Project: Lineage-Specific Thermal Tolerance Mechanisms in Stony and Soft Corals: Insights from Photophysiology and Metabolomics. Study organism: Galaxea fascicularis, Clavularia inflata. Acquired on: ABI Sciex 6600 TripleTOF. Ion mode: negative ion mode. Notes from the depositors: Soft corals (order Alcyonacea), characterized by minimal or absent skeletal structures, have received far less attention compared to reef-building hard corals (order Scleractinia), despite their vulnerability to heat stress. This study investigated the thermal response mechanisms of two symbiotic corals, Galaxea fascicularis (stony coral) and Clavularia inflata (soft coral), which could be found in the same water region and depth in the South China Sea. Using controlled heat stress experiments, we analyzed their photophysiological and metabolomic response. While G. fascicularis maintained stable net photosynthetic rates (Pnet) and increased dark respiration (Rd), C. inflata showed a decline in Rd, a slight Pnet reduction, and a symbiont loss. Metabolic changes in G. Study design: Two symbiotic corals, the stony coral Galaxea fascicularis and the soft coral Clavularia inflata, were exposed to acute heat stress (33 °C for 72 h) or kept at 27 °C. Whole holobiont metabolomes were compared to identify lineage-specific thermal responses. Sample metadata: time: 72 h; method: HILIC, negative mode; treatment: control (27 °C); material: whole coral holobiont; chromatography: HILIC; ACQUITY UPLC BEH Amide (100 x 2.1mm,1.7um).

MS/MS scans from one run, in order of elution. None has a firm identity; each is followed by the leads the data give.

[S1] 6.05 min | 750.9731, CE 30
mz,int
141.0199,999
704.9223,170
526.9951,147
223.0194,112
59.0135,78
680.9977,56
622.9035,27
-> Likely salt cluster ion: C17H25O17F3Na5K2-.

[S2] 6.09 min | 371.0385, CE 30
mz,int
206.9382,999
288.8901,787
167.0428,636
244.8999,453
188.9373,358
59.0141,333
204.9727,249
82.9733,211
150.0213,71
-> Likely inorganic or metal-containing ion.

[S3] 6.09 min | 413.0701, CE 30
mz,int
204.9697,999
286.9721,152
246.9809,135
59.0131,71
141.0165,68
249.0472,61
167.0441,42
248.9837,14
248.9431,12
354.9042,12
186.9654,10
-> Fragments with one fitting formula: 59.0131 C2H3O2-. Formula candidates: C11H18N4O11P-, score 0.13.

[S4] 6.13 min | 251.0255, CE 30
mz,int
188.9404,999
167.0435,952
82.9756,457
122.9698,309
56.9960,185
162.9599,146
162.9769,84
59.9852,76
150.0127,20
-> Likely inorganic or metal-containing ion.

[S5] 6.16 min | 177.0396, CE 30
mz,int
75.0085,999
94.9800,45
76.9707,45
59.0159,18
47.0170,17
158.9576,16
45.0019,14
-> [M+CH3COO]- of C4H6O4; best candidate, uncertain: Succinic acid, O=C(O)CCC(=O)O. Another ion of the same compound would help confirm this.
Peak assignments: 75.0085 = C2H3O3- (C4H6O3 lost)

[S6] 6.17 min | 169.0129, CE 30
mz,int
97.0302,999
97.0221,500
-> Ion formula probably C5H6NaO5-. Another ion of the same compound would help confirm this.

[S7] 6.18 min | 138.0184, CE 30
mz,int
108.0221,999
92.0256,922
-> Ion C6H4NO3-, likely [M-H]- of C6H5NO3; structure open.

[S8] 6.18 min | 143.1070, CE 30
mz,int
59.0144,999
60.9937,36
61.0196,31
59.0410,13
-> Ion C8H15O2-, likely [M-H]- of C8H16O2; structure open. The spectrum may be mixed.
Peak assignments: 59.0144 = C2H3O2- (C6H12 lost)
Chance of each structure for C8H16O2 [M-H]-: Hexyl acetate, CCCCCCOC(C)=O (0.32) | none of these (0.68)

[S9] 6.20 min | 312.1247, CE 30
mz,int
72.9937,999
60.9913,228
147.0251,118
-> Ion formula probably C18H18NO4-.
Peak assignments: 72.9937 = C2HO3-

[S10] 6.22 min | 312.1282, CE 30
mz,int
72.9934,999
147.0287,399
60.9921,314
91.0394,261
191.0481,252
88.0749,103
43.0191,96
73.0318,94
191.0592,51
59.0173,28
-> Fragments with one fitting formula: 91.0394 C3H7O3-, 72.9934 C2HO3-, 43.0191 C2H3O-.

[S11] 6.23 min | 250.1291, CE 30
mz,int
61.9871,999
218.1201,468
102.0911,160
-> Ion formula probably C10H20NO6-.
Peak assignments: 102.0911 = C5H12NO- (C5H8O5 lost)

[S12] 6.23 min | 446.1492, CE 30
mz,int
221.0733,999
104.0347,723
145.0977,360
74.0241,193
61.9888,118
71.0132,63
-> Fragments with one fitting formula: 104.0347 C3H6NO3-, 74.0241 C2H4NO2-, 71.0132 C3H3O2-. Possible markers: 74.0241 (glycinate). Formula candidates: C28H20N3O3-, score 0.14.

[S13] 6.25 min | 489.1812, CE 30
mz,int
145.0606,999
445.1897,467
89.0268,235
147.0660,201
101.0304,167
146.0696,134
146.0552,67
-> Precursor loses CO2 to 445.1897. Fragments with one fitting formula: 145.0606 C5H9N2O3-. Formula candidates: C23H29N4O6S-, score 0.11.

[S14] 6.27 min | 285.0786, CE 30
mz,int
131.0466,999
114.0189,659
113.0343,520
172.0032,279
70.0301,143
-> Fragments with one fitting formula: 114.0189 C4H4NO3-, 113.0343 C4H5N2O2-, 70.0301 C3H4NO-.

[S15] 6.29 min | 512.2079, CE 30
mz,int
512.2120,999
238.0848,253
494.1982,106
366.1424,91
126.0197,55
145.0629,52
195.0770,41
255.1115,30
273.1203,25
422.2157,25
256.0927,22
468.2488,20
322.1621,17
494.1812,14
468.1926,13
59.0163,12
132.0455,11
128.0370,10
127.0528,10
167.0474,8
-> Precursor loses H2O to 494.1982. Fragments with one fitting formula: 126.0197 C5H4NO3-.

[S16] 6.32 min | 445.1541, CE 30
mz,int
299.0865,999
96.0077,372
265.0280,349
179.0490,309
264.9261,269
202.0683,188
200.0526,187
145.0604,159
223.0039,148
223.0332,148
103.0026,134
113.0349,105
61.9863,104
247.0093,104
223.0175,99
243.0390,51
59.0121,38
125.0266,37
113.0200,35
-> Fragments with one fitting formula: 145.0604 C5H9N2O3-, 103.0026 C3H3O4-. Formula candidates: C21H25N4O5S-, score 0.24.
